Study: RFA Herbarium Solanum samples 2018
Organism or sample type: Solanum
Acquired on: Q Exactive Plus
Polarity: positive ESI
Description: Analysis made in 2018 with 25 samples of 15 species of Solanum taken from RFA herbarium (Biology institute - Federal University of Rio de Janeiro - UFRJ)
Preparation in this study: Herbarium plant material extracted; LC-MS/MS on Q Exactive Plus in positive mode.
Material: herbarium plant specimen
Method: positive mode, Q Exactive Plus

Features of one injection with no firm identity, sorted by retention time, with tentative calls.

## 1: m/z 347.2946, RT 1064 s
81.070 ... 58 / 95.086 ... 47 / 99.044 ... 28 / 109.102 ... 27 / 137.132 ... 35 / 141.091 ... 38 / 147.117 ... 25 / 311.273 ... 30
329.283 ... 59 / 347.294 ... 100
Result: Composition C23H39O2+; not identified further. (p = 0.98).
Peaks:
81.070: C6H9+
95.086: C7H11+
99.044: C5H7O2+
109.102: C8H13+
137.132: C10H17+
141.091: C8H13O2+
147.117: C11H15+
311.273: C23H35+
347.294: C23H39O2+ precursor

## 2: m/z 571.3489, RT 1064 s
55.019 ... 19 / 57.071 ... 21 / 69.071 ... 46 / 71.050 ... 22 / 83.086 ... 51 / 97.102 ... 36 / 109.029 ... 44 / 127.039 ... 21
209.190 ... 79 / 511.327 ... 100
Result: Likely formula C30H50O10 ([M+H]+, ion C30H51O10+). (p = 0.78).
Peaks:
55.019: C3H3O+
57.071: C4H9+
69.071: C5H9+
71.050: C4H7O+
83.086: C6H11+
97.102: C7H13+
109.029: C6H5O2+
127.039: C6H7O3+
209.190: C14H25O+
511.327: C28H47O8+

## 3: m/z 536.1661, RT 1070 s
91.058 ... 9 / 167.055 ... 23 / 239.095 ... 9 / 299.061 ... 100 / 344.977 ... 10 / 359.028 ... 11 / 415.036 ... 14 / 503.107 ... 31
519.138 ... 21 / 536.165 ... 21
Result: Reads as siloxane background ion. (p = 0.95)

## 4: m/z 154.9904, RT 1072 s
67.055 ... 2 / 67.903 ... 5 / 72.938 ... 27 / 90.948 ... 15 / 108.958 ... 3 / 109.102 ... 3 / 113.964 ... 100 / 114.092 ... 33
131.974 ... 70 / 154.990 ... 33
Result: Reads as inorganic or metal-containing ion. (p = 0.80)

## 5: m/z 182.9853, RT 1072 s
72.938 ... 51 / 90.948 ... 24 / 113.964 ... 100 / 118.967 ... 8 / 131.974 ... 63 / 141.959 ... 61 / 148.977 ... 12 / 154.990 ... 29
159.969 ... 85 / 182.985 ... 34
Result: Reads as inorganic or metal-containing ion. (p = 0.80)

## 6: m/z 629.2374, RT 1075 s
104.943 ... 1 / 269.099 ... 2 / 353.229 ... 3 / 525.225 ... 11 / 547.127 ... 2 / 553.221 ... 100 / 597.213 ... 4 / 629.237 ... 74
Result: Likely formula C35H34N4O6 ([M+Na]+, ion C35H34N4NaO6+). Class: Tetrapyrroles and derivatives. Another ion of the same compound would help confirm this. (p = 0.84).
Peaks:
553.221: C33H30N4NaO3+
597.213: C34H30N4NaO5+
629.237: C35H34N4NaO6+ precursor

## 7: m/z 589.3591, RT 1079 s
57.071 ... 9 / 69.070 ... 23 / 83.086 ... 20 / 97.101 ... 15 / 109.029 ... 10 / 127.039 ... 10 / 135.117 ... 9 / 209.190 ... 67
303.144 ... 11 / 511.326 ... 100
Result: Best ion formula, uncertain: C30H53O11+. Another ion of the same compound would help confirm this. (p = 0.88).
Peaks:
57.071: C4H9+
69.070: C5H9+
83.086: C6H11+
97.101: C7H13+
109.029: C6H5O2+
127.039: C6H7O3+
135.117: C10H15+
209.190: C14H25O+
303.144: C14H23O7+
511.326: C28H47O8+

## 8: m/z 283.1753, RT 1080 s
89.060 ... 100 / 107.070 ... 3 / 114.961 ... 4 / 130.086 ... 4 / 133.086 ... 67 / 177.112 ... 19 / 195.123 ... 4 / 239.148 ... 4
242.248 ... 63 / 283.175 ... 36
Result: Likely Hexaethylene glycol, OCCOCCOCCOCCOCCOCCO (C12H26O7, [M+H]+). (p = 0.84).
Chance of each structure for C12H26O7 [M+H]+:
Hexaethylene glycol, OCCOCCOCCOCCOCCOCCO 84%
other 16%
Peaks:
89.060: C4H9O2+ (piece *CCOCCO)
133.086: C6H13O3+ (piece *CCOCCOCCO)
177.112: C8H17O4+ (piece *CCOCCOCCOCCO)
195.123: C8H19O5+ (piece *OCCOCCOCCOCCO)
283.175: C12H27O7+ precursor

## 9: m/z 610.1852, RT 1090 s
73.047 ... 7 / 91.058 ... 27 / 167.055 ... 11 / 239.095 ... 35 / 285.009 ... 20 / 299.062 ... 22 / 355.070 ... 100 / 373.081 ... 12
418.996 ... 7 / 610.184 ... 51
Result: Reads as siloxane background ion. (p = 0.95)

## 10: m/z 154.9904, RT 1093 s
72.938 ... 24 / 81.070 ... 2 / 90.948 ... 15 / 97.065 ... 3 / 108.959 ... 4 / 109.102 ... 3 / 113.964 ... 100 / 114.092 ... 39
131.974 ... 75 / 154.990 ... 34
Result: Reads as inorganic or metal-containing ion. (p = 0.80)

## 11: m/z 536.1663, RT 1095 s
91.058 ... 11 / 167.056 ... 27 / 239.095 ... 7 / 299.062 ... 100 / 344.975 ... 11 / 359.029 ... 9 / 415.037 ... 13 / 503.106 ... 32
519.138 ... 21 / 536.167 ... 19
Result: Reads as siloxane background ion. (p = 0.95)

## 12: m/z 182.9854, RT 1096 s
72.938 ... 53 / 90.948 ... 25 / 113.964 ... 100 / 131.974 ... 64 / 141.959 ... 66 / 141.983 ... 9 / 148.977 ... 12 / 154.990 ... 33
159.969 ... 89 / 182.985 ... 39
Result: Reads as inorganic or metal-containing ion. (p = 0.80)

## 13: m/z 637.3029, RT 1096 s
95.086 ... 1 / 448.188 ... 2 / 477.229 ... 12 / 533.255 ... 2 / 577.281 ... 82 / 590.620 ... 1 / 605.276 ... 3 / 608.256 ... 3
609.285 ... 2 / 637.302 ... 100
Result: Mass differences fit C2H4O2 to 577.281. Formula candidates: C37H41N4O6+ 0.12.

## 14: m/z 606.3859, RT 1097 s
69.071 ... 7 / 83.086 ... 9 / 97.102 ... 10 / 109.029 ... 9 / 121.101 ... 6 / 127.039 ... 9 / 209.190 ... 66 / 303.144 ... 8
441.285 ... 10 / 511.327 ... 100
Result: Small ions: 127.039 C6H7O3+, 121.101 C9H13+, 109.029 C6H5O2+, 97.102 C7H13+. Formula candidates: C30H56NO11+ 0.41.

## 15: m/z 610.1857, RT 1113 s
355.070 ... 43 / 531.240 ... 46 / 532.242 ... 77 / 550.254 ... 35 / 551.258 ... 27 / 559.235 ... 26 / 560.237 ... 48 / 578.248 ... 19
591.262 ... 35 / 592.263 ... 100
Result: Reads as siloxane background ion. This scan alone may not settle the call. (p = 0.91)

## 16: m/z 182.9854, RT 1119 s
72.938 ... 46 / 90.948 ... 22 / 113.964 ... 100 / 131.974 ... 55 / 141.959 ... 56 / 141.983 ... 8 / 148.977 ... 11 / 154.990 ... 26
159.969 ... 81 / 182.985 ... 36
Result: Reads as inorganic or metal-containing ion. (p = 0.80)

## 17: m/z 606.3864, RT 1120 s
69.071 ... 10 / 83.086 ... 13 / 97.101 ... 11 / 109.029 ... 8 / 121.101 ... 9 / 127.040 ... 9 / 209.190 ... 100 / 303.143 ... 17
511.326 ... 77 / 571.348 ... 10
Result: Small ions: 127.040 C6H7O3+, 121.101 C9H13+, 97.101 C7H13+, 83.086 C6H11+.

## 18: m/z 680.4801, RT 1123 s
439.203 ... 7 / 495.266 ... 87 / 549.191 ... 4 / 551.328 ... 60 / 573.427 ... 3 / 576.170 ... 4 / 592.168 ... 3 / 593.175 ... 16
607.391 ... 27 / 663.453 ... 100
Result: Likely Tris(2,4-di-tert-butylphenyl)phosphate, CC(C)(C)c1ccc(OP(=O)(Oc2ccc(C(C)(C)C)cc2C(C)(C)C)Oc2ccc(C(C)(C)C)cc2C(C)(C)C)c(C(C)(C)C)c1 (C42H63O4P, [M+NH4]+). (p = 0.71).
Chance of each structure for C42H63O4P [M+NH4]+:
Tris(2,4-di-tert-butylphenyl)phosphate, CC(C)(C)c1ccc(OP(=O)(Oc2ccc(C(C)(C)C)cc2C(C)(C)C)Oc2ccc(C(C)(C)C)cc2C(C)(C)C)c(C(C)(C)C)c1 71%
tris(3,5-ditert-butylphenyl) phosphate, CC(C)(C)c1cc(OP(=O)(Oc2cc(C(C)(C)C)cc(C(C)(C)C)c2)Oc2cc(C(C)(C)C)cc(C(C)(C)C)c2)cc(C(C)(C)C)c1 4%
other 25%
Peaks:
439.203: C26H32O4P+
495.266: C30H40O4P+
551.328: C34H48O4P+
607.391: C38H56O4P+
663.453: C42H64O4P+

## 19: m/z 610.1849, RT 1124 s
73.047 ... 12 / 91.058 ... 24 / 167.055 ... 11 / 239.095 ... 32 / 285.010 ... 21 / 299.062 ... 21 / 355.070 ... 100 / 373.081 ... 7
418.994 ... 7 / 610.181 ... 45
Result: Reads as siloxane background ion. (p = 0.95)

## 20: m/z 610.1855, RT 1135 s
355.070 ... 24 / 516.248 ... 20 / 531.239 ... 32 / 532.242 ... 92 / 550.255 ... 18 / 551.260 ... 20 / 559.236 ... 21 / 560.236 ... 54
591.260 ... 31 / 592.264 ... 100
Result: Reads as siloxane background ion. This scan alone may not settle the call. (p = 0.91)

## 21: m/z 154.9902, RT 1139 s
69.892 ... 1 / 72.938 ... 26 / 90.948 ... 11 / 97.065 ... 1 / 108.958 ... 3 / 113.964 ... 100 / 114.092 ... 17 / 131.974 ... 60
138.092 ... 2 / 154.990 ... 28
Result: Reads as inorganic or metal-containing ion. (p = 0.80)

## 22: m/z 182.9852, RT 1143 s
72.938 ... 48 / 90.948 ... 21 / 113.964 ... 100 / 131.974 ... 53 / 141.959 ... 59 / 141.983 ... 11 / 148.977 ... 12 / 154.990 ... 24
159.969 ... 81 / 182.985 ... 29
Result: Reads as inorganic or metal-containing ion. (p = 0.80)

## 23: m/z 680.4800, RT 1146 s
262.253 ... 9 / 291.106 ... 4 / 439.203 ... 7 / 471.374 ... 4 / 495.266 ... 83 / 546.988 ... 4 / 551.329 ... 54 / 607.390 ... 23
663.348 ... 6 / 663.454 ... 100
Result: Likely Tris(2,4-di-tert-butylphenyl)phosphate, CC(C)(C)c1ccc(OP(=O)(Oc2ccc(C(C)(C)C)cc2C(C)(C)C)Oc2ccc(C(C)(C)C)cc2C(C)(C)C)c(C(C)(C)C)c1 (C42H63O4P, [M+NH4]+). (p = 0.72).
Chance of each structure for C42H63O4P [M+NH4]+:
Tris(2,4-di-tert-butylphenyl)phosphate, CC(C)(C)c1ccc(OP(=O)(Oc2ccc(C(C)(C)C)cc2C(C)(C)C)Oc2ccc(C(C)(C)C)cc2C(C)(C)C)c(C(C)(C)C)c1 72%
tris(3,5-ditert-butylphenyl) phosphate, CC(C)(C)c1cc(OP(=O)(Oc2cc(C(C)(C)C)cc(C(C)(C)C)c2)Oc2cc(C(C)(C)C)cc(C(C)(C)C)c2)cc(C(C)(C)C)c1 4%
other 24%
Peaks:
262.253: C18H32N+
439.203: C26H32O4P+
495.266: C30H40O4P+
551.329: C34H48O4P+
607.390: C38H56O4P+
663.454: C42H64O4P+

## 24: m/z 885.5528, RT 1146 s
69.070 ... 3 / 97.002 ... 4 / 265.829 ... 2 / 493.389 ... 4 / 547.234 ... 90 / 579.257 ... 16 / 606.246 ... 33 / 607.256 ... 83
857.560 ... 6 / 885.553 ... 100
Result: [M+H]+ of C55H72N4O6; a weak lead is Pheophytin-b, C=Cc1c(C)c2cc3nc(c4c5[nH]c(cc6nc(cc1[nH]2)C(C=O)=C6CC)c(C)c5C(=O)C4C(=O)OC)C(CCC(=O)OCC=C(C)CCCC(C)CCCC(C)CCCC(C)C)C3C or something close to it. (p = 0.66).
Chance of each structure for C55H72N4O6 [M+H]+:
Pheophytin-b, C=Cc1c(C)c2cc3nc(c4c5[nH]c(cc6nc(cc1[nH]2)C(C=O)=C6CC)c(C)c5C(=O)C4C(=O)OC)C(CCC(=O)OCC=C(C)CCCC(C)CCCC(C)CCCC(C)C)C3C 66%
other 34%
Peaks:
97.002: C3HN2O2+
547.234: C33H31N4O4+
606.246: C35H34N4O6+•
607.256: C35H35N4O6+
857.560: C54H73N4O5+
885.553: C55H73N4O6+ precursor

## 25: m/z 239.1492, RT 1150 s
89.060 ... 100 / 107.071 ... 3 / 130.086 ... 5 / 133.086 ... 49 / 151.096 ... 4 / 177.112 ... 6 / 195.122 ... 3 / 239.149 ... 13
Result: Likely pentaethylene glycol, OCCOCCOCCOCCOCCO (C10H22O6, [M+H]+). (p = 0.90).
Chance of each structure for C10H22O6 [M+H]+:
pentaethylene glycol, OCCOCCOCCOCCOCCO 90%
other 10%
Peaks:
89.060: C4H9O2+ (piece *CCOCCO)
133.086: C6H13O3+ (piece *CCOCCOCCO)
151.096: C6H15O4+ (piece *OCCOCCOCCO)
177.112: C8H17O4+ (piece *CCOCCOCCOCCO)
239.149: C10H23O6+ precursor

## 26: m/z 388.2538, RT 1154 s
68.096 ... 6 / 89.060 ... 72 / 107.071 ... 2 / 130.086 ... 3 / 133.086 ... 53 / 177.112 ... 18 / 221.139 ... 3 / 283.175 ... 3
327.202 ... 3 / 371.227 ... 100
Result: Mass differences fit NH3 to 371.227. Small ions: 133.086 C6H13O3+, 89.060 C4H9O2+.

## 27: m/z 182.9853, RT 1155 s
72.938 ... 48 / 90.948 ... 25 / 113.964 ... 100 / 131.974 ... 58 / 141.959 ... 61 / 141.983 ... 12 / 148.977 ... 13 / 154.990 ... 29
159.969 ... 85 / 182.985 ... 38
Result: Reads as inorganic or metal-containing ion. (p = 0.80)

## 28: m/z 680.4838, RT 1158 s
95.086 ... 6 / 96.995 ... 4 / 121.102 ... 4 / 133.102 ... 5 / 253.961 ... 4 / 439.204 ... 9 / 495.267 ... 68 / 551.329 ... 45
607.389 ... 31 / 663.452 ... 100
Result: Likely Tris(2,4-di-tert-butylphenyl)phosphate, CC(C)(C)c1ccc(OP(=O)(Oc2ccc(C(C)(C)C)cc2C(C)(C)C)Oc2ccc(C(C)(C)C)cc2C(C)(C)C)c(C(C)(C)C)c1 (C42H63O4P, [M+NH4]+). (p = 0.72).
Chance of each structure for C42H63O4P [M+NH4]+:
Tris(2,4-di-tert-butylphenyl)phosphate, CC(C)(C)c1ccc(OP(=O)(Oc2ccc(C(C)(C)C)cc2C(C)(C)C)Oc2ccc(C(C)(C)C)cc2C(C)(C)C)c(C(C)(C)C)c1 72%
tris(3,5-ditert-butylphenyl) phosphate, CC(C)(C)c1cc(OP(=O)(Oc2cc(C(C)(C)C)cc(C(C)(C)C)c2)Oc2cc(C(C)(C)C)cc(C(C)(C)C)c2)cc(C(C)(C)C)c1 4%
other 24%
Peaks:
95.086: C7H11+
121.102: C9H13+
133.102: C10H13+
439.204: C26H32O4P+
495.267: C30H40O4P+
551.329: C34H48O4P+
663.452: C42H64O4P+

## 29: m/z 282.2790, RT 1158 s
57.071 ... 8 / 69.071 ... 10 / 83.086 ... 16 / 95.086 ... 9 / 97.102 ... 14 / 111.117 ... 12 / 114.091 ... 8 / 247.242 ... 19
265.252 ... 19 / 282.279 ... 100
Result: Tentatively the lipid FA 18:1 amide (C18H35NO, [M+H]+). (p = 0.51).
Peaks:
57.071: C4H9+
69.071: C5H9+
83.086: C6H11+
95.086: C7H11+
97.102: C7H13+
111.117: C8H15+
114.091: C6H12NO+
247.242: C18H31+
265.252: C18H33O+
282.279: C18H36NO+ precursor

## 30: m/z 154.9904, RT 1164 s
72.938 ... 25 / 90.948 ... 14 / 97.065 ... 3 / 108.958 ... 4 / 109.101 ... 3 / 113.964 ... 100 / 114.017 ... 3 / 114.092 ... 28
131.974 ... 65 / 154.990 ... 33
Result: Reads as inorganic or metal-containing ion. (p = 0.80)

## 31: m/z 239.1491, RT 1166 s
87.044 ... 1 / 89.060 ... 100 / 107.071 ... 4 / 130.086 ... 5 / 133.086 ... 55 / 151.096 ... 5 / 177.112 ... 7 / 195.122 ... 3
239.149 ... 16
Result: Likely pentaethylene glycol, OCCOCCOCCOCCOCCO (C10H22O6, [M+H]+). Class: Organooxygen compounds. (p = 0.90).
Chance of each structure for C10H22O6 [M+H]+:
pentaethylene glycol, OCCOCCOCCOCCOCCO 90%
other 10%
Peaks:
89.060: C4H9O2+ (piece *CCOCCO)
133.086: C6H13O3+ (piece *CCOCCOCCO)
151.096: C6H15O4+ (piece *OCCOCCOCCO)
177.112: C8H17O4+ (piece *CCOCCOCCOCCO)
239.149: C10H23O6+ precursor

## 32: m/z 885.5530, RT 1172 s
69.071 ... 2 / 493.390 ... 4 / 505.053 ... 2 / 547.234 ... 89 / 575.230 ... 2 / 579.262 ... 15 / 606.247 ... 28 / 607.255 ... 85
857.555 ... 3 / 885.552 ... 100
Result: [M+H]+ of C55H72N4O6; a weak lead is Pheophytin-b, C=Cc1c(C)c2cc3nc(c4c5[nH]c(cc6nc(cc1[nH]2)C(C=O)=C6CC)c(C)c5C(=O)C4C(=O)OC)C(CCC(=O)OCC=C(C)CCCC(C)CCCC(C)CCCC(C)C)C3C or something close to it. (p = 0.67).
Chance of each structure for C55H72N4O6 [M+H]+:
Pheophytin-b, C=Cc1c(C)c2cc3nc(c4c5[nH]c(cc6nc(cc1[nH]2)C(C=O)=C6CC)c(C)c5C(=O)C4C(=O)OC)C(CCC(=O)OCC=C(C)CCCC(C)CCCC(C)CCCC(C)C)C3C 67%
other 33%
Peaks:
547.234: C33H31N4O4+
606.247: C35H34N4O6+•
607.255: C35H35N4O6+
885.552: C55H73N4O6+ precursor

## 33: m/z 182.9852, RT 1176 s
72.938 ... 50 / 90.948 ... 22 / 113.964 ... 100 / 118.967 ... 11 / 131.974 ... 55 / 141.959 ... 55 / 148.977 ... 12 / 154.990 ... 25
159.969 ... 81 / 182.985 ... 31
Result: Reads as inorganic or metal-containing ion. (p = 0.80)

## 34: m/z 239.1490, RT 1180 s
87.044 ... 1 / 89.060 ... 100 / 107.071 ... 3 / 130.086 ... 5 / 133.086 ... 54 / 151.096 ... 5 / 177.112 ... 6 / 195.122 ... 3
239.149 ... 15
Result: Likely pentaethylene glycol, OCCOCCOCCOCCOCCO (C10H22O6, [M+H]+). Class: Organooxygen compounds. (p = 0.90).
Chance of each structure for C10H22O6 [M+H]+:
pentaethylene glycol, OCCOCCOCCOCCOCCO 90%
other 10%
Peaks:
89.060: C4H9O2+ (piece *CCOCCO)
133.086: C6H13O3+ (piece *CCOCCOCCO)
151.096: C6H15O4+ (piece *OCCOCCOCCO)
177.112: C8H17O4+ (piece *CCOCCOCCOCCO)
239.149: C10H23O6+ precursor
